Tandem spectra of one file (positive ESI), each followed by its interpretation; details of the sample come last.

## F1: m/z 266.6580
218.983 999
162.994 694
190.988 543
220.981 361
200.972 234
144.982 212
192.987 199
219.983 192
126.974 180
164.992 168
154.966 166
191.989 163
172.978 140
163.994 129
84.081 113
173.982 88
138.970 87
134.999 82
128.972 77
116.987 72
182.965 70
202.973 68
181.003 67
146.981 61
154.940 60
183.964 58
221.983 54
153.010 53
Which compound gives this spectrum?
Reads as inorganic or metal-containing ion. Confidence 0.80. RT = 0.2 min

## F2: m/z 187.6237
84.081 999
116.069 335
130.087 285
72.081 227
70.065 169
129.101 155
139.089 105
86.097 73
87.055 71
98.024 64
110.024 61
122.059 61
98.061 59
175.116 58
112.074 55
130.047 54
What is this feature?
No confident formula. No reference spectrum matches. RT = 0.3 min

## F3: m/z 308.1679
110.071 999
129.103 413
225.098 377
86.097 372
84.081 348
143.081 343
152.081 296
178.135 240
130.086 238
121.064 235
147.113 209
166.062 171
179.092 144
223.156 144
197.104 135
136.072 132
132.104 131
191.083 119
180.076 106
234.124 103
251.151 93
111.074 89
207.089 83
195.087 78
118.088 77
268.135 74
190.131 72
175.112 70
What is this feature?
Small ions: 129.103 C6H13N2O+, 86.097 C5H12N+, 84.081 C5H10N+. Often a marker: 86.097 (leucine or isoleucine immonium), 84.081 (lysine or pipecolate immonium); isomers are possible. No confident formula. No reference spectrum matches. RT = 0.4 min

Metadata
Species: Mus musculus
Acquired on: impact
Study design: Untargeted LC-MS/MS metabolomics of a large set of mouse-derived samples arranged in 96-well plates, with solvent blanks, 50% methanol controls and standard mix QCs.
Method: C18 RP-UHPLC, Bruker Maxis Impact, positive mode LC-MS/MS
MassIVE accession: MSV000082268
